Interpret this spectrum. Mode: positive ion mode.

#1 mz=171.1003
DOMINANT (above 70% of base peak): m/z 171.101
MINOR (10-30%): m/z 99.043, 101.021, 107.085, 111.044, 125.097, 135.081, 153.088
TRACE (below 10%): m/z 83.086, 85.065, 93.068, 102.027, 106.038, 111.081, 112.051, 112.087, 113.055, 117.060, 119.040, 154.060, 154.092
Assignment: Tentative composition C9H15O3+. Elutes at 4.1 min.
Structure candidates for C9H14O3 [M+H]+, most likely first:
  CC1CC2OC(=O)CC2C1CO (10%)
  1,5,5-trimethyl-2,6-dioxabicyclo[2.2.2]octan-3-one, CC12CCC(C(=O)O1)C(C)(C)O2 (9%)
  5-methyl-3a,5,6,7,8,8a-hexahydro-3H-furo[3,2-b]oxepin-2-one, CC1CCCC2OC(=O)CC2O1 (6%)
  something else (75%)
Assigned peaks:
  83.086 = C6H11+ (loss of C3H4O3)
  85.065 = C5H9O+ (loss of C4H6O2)
  99.043 = C5H7O2+ (loss of C4H8O)
  107.085 = C8H11+ (loss of CH2O2 + H2O)
  111.044 = C6H7O2+ (loss of C3H8O)
  111.081 = C7H11O+ (loss of C2H4O2)
  125.097 = C8H13O+ (loss of CH2O2)
  135.081 = C9H11O+ (loss of 2 H2O)
  171.101 = C9H15O3+ (precursor)

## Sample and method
Organism or sample type: Homo sapiens
Acquired on: maXis
Preparation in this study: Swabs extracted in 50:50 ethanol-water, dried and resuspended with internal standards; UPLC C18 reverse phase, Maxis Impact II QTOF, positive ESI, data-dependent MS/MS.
Time: Week 3
Clinical group: healthy
Method: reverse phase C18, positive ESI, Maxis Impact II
Material: skin swab, armpit
Project: Lululemon clothes study
Keywords: clothes, beauty
Repository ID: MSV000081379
